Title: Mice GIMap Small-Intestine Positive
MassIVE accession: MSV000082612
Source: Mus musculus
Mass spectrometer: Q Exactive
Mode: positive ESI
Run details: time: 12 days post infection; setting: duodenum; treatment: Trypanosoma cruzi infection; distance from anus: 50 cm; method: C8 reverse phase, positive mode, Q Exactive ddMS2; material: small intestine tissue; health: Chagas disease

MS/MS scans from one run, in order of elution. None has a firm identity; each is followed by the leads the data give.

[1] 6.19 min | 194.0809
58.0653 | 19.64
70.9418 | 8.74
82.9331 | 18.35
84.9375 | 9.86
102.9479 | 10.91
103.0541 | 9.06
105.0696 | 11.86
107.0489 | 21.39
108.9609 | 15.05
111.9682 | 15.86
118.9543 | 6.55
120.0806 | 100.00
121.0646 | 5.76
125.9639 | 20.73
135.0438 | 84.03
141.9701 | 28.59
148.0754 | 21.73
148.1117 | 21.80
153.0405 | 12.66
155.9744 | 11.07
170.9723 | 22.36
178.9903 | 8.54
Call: Neutral losses: CH2O2 to 148.0754, C2H2O3 to 120.0806. C10H12NO3+; most likely C10H11NO3 as [M+H]+. No structure assigned. This scan alone may not settle the call. Confidence 0.84.
Candidates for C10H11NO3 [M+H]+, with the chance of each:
- N-Formyl-phenylalanine, O=CNC(Cc1ccccc1)C(=O)O: 0.42
- something else: 0.58

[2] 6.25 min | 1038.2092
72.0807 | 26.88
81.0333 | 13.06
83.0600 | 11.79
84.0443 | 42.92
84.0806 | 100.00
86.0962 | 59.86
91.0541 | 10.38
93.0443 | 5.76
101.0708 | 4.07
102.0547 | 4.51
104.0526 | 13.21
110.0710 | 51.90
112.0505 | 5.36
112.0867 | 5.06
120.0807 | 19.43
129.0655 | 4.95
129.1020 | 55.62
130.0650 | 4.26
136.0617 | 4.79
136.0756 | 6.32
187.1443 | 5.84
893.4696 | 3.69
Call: Low-mass fragments fit 129.1020 C6H13N2O+, 86.0962 C5H12N+, 84.0806 C5H10N+. Formula: undetermined. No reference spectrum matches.

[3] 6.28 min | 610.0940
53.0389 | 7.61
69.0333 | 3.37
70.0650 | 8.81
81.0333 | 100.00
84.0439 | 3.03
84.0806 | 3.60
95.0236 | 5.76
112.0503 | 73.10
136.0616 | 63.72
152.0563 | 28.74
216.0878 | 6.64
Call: Low-mass fragments fit 136.0616 C5H6N5+, 112.0503 C4H6N3O+, 81.0333 C5H5O+. Formula: undetermined. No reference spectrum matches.

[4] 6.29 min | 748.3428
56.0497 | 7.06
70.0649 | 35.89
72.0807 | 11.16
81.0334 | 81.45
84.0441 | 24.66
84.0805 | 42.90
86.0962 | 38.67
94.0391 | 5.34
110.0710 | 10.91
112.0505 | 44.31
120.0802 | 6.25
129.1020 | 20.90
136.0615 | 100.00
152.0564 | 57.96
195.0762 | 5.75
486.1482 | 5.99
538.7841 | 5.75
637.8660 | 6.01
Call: Low-mass fragments fit 136.0615 C5H6N5+, 112.0505 C4H6N3O+, 81.0334 C5H5O+. Formula: undetermined. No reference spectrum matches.

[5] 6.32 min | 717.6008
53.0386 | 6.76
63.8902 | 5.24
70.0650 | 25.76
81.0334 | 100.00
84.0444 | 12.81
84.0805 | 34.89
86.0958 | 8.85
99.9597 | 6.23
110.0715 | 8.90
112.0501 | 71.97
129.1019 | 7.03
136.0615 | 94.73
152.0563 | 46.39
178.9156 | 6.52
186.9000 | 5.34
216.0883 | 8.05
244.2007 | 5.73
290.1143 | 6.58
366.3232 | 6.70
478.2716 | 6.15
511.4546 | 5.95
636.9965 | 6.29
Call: Low-mass fragments fit 136.0615 C5H6N5+, 112.0501 C4H6N3O+, 81.0334 C5H5O+. Formula: undetermined. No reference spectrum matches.

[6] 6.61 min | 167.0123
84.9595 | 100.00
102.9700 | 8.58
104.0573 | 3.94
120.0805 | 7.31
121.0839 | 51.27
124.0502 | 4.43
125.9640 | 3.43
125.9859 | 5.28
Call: Reads as inorganic or metal-containing ion. This scan alone may not settle the call. Confidence 0.78.

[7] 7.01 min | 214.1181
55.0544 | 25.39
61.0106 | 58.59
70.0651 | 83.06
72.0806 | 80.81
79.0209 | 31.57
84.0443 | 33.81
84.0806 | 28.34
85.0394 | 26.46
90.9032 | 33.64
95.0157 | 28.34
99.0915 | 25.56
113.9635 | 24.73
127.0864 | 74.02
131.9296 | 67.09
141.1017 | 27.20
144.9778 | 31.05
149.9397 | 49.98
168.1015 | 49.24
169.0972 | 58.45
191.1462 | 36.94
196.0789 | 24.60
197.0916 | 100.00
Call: Neutral losses: NH3 to 197.0916, CH3NO to 169.0972. Ion formula probably C9H16N3O3+. This spectrum alone may not be enough to confirm it. Confidence 0.81.

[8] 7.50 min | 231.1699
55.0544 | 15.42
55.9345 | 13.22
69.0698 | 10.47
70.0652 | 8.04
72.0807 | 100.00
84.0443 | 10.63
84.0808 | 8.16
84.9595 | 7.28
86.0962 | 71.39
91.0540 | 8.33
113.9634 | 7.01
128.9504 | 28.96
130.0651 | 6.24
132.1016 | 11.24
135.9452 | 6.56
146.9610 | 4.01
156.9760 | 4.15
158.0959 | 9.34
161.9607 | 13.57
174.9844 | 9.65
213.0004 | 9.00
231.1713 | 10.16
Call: Peaks explained: 132.1016 C6H14NO2+, 86.0962 C5H12N+, 84.0443 C4H6NO+, 72.0807 C4H10N+, 69.0698 C5H9+, 55.0544 C4H7+. Tentatively ValylIsoleucine, CCC(C)C(NC(=O)C(N)C(C)C)C(=O)O or a related isomer (C11H22N2O3, [M+H]+). Confidence 0.62.
Candidates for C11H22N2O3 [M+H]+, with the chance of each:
- ValylIsoleucine, CCC(C)C(NC(=O)C(N)C(C)C)C(=O)O: 0.10
- Valylleucine, CC(C)CC(NC(=O)C(N)C(C)C)C(=O)O: 0.08
- something else: 0.82

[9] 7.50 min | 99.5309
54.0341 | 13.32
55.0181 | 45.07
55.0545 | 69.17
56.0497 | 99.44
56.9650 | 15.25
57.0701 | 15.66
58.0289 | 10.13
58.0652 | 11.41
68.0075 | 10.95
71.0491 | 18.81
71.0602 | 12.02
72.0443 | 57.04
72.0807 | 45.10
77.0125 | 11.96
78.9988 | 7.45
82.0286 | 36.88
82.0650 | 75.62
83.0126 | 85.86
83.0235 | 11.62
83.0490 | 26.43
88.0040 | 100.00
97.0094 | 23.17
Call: Formula: undetermined. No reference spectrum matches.
